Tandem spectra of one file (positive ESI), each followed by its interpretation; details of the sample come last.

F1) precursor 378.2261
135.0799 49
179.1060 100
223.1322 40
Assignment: Likely CC(C)(c1ccc(OCCO)cc1)c1ccc(OCCOCCO)cc1 (C21H28O5, [M+NH4]+). Class: Benzene and substituted derivatives. Eluted at 224 s.
Possible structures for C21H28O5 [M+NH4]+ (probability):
  CC(C)(c1ccc(OCCO)cc1)c1ccc(OCCOCCO)cc1 0.81
  other 0.19
Peak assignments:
  135.0799 C9H11O+
  179.1060 C11H15O2+
  223.1322 C13H19O3+

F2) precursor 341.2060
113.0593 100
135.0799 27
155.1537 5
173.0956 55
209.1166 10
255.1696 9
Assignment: Formula candidates: C17H29N2O5+, score 0.63. If C17H29N2O5+: peaks explained: 255.1696 C13H23N2O3+, 209.1166 C12H17O3+, 173.0956 C12H13O+, 155.1537 C9H19N2+, 135.0799 C9H11O+, 113.0593 C6H9O2+. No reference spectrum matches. Eluted at 226 s.

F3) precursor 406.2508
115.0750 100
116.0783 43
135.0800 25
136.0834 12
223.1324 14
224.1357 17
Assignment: By mass alone: 135.0800 C9H11O+, 115.0750 C6H11O2+. No formula scored well. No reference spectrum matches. Eluted at 226 s.

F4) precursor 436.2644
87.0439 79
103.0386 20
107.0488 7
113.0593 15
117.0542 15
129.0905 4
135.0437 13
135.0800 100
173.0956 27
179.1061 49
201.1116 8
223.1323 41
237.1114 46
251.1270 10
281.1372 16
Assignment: Best ion formula, uncertain: C19H38N3O8+. Another ion of the same compound would help confirm this. Eluted at 231 s.
Peak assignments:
  87.0439 C4H7O2+
  103.0386 C4H7O3+
  107.0488 C7H7O+
  113.0593 C6H9O2+
  117.0542 C5H9O3+
  129.0905 C7H13O2+
  135.0437 C8H7O2+
  135.0800 C9H11O+
  173.0956 C12H13O+
  179.1061 C11H15O2+
  201.1116 C10H17O4+
  223.1323 C13H19O3+
  237.1114 C13H17O4+

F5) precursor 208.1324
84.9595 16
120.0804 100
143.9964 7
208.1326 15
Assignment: Best ion formula, uncertain: C12H18NO2+. Eluted at 232 s.
Peak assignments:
  120.0804 C8H10N+ (C4H8O2 lost)
  208.1326 C12H18NO2+ (precursor)

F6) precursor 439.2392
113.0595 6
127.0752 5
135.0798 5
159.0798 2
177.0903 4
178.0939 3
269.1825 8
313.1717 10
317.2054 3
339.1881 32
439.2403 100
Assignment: By mass alone: 127.0752 C7H11O2+, 113.0595 C6H9O2+. No formula scored well. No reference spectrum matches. Eluted at 232 s.

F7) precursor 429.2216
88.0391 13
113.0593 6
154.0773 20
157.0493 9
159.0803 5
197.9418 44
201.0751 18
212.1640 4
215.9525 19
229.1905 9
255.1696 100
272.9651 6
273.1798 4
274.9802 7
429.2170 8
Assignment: Best ion formula, uncertain: C20H33N2O8+. Eluted at 234 s.
Peak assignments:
  88.0391 C3H6NO2+
  113.0593 C6H9O2+
  154.0773 C12H10+•
  157.0493 C7H9O4+
  159.0803 C11H11O+
  201.0751 C9H13O5+
  212.1640 C12H22NO2+
  229.1905 C12H25N2O2+
  255.1696 C13H23N2O3+
  273.1798 C13H25N2O4+
  429.2170 C20H33N2O8+ (precursor)

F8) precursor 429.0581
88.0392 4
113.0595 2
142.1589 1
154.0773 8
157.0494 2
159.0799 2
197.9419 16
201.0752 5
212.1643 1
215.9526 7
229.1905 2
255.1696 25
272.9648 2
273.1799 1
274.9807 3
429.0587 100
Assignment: Likely inorganic or metal-containing ion. A better scan would help confirm this. Eluted at 235 s.

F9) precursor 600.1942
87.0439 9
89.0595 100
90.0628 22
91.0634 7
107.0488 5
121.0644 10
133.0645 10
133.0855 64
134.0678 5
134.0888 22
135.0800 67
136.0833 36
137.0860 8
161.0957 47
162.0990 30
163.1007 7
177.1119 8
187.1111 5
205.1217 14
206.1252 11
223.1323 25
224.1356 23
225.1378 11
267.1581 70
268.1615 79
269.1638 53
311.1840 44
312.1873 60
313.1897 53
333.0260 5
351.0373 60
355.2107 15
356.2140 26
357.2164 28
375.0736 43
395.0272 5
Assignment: By mass alone: 135.0800 C9H11O+, 133.0855 C6H13O3+, 121.0644 C8H9O+, 107.0488 C7H7O+, 89.0595 C4H9O2+, 87.0439 C4H7O2+. No formula scored well. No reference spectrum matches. Eluted at 236 s.

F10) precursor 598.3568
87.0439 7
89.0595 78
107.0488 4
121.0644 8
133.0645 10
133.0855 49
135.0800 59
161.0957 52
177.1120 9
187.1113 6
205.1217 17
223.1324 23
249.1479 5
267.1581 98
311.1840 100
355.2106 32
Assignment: [M+NH4]+ of C31H48O10; a weak lead is CC(C)(c1ccc(OCCOCCOCCOCCO)cc1)c1ccc(OCCOCCOCCOCCO)cc1 or something close to it. Class: Benzene and substituted derivatives. Eluted at 237 s.
Possible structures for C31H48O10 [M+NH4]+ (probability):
  CC(C)(c1ccc(OCCOCCOCCOCCO)cc1)c1ccc(OCCOCCOCCOCCO)cc1 0.37
  CCC(c1ccc(OCCOCCOCCOCCO)cc1)c1ccc(OCCOCCOCCOCCO)cc1 0.07
  CC(C)(c1ccc(OCCOCCOCCO)cc1)c1ccc(OCCOCCOCCOCCO)c(CCO)c1 0.03
  other 0.53
Peak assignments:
  87.0439 C4H7O2+
  89.0595 C4H9O2+
  107.0488 C7H7O+
  121.0644 C8H9O+
  133.0645 C9H9O+
  133.0855 C6H13O3+
  135.0800 C9H11O+
  161.0957 C11H13O+
  177.1120 C8H17O4+
  187.1113 C13H15O+
  205.1217 C13H17O2+
  223.1324 C13H19O3+
  249.1479 C15H21O3+
  267.1581 C15H23O4+
  311.1840 C17H27O5+
  355.2106 C19H31O6+

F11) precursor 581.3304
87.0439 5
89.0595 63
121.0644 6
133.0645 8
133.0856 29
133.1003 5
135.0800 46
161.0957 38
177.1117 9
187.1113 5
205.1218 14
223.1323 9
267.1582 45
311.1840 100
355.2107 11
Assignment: [M+H]+ of C31H48O10; a weak lead is CC(C)(c1ccc(OCCOCCOCCOCCO)cc1)c1ccc(OCCOCCOCCOCCO)cc1 or something close to it. Class: Benzene and substituted derivatives. Eluted at 237 s.
Possible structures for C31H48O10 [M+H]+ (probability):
  CC(C)(c1ccc(OCCOCCOCCOCCO)cc1)c1ccc(OCCOCCOCCOCCO)cc1 0.35
  CCC(c1ccc(OCCOCCOCCOCCO)cc1)c1ccc(OCCOCCOCCOCCO)cc1 0.05
  other 0.60
Peak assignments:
  87.0439 C4H7O2+
  89.0595 C4H9O2+
  121.0644 C8H9O+
  133.0645 C9H9O+
  133.0856 C6H13O3+
  133.1003 C10H13+
  135.0800 C9H11O+
  161.0957 C11H13O+
  177.1117 C8H17O4+
  187.1113 C13H15O+
  205.1218 C13H17O2+
  223.1323 C13H19O3+
  267.1582 C15H23O4+
  311.1840 C17H27O5+
  355.2107 C19H31O6+

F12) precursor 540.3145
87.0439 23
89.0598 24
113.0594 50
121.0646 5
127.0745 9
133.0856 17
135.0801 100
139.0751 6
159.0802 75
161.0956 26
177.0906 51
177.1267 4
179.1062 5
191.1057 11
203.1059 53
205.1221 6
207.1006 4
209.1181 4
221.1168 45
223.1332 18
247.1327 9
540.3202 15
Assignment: Best ion formula, uncertain: C28H46NO9+. Eluted at 238 s.
Peak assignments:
  87.0439 C4H7O2+
  89.0598 C4H9O2+
  113.0594 C6H9O2+
  121.0646 C8H9O+
  127.0745 C7H11O2+
  133.0856 C6H13O3+
  135.0801 C9H11O+
  139.0751 C8H11O2+
  159.0802 C11H11O+
  161.0956 C11H13O+
  177.0906 C11H13O2+
  177.1267 C12H17O+
  179.1062 C11H15O2+
  191.1057 C12H15O2+
  203.1059 C13H15O2+
  205.1221 C13H17O2+
  207.1006 C12H15O3+
  221.1168 C13H17O3+
  223.1332 C13H19O3+
  247.1327 C15H19O3+
  540.3202 C28H46NO9+ (precursor)

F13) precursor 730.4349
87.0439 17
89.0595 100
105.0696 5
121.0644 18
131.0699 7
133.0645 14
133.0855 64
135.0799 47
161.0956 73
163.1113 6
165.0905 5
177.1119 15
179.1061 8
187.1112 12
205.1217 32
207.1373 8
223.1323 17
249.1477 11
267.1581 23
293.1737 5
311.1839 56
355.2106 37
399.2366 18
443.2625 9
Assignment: Likely formula C37H60O13 ([M+NH4]+, ion C37H64NO13+). Eluted at 240 s.
Possible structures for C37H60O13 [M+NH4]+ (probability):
  CC(C)(c1ccc(OCCOCCOCCOCCO)cc1)c1ccc(OCCOCCOCCOCCOCCOCCOCCO)cc1 (in silico) 0.07
  CC(C)(c1ccc(OCCOCCOCCOCCOCCO)cc1)c1ccc(OCCOCCOCCOCCOCCOCCO)cc1 (in silico) 0.03
  other 0.90
Peak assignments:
  87.0439 C4H7O2+
  89.0595 C4H9O2+
  105.0696 C8H9+
  121.0644 C8H9O+
  131.0699 C6H11O3+
  133.0645 C9H9O+
  133.0855 C6H13O3+
  135.0799 C9H11O+
  161.0956 C11H13O+
  163.1113 C11H15O+
  165.0905 C10H13O2+
  177.1119 C8H17O4+
  179.1061 C11H15O2+
  187.1112 C13H15O+
  205.1217 C13H17O2+
  207.1373 C13H19O2+
  223.1323 C13H19O3+
  249.1477 C15H21O3+
  267.1581 C15H23O4+
  293.1737 C17H25O4+
  311.1839 C17H27O5+
  355.2106 C19H31O6+
  399.2366 C21H35O7+
  443.2625 C23H39O8+

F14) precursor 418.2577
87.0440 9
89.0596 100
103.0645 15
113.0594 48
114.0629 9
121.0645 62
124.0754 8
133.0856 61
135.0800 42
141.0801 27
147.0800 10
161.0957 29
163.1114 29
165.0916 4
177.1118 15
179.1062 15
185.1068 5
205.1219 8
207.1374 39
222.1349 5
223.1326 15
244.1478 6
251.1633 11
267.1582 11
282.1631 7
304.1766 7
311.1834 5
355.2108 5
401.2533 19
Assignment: Best ion formula, uncertain: C24H36NO5+. Eluted at 243 s.
Peak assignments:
  87.0440 C4H7O2+
  113.0594 C6H9O2+
  121.0645 C8H9O+
  135.0800 C9H11O+
  147.0800 C10H11O+
  161.0957 C11H13O+
  163.1114 C11H15O+
  165.0916 C10H13O2+
  179.1062 C11H15O2+
  205.1219 C13H17O2+
  207.1374 C13H19O2+
  223.1326 C13H19O3+
  251.1633 C15H23O3+
  267.1582 C15H23O4+
  311.1834 C17H27O5+
  401.2533 C24H35NO4+•

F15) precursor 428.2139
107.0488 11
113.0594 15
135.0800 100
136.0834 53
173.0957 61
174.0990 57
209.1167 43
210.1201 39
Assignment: [M+H]+ of C25H30O6; a weak lead is C=C(C)C(=O)OCC(O)COc1ccc(C(C)(C)c2ccc(OCC3CO3)cc2)cc1 or something close to it. Class: Benzene and substituted derivatives. What was isolated is the M+1 isotope of that ion. Eluted at 246 s.

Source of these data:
Species: Homo sapiens
Instrument: Q Exactive
Run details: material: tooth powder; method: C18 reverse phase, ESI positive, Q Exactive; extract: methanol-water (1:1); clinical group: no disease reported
Dataset: phase2 1000 teeth
Keywords: Teeth, Stains
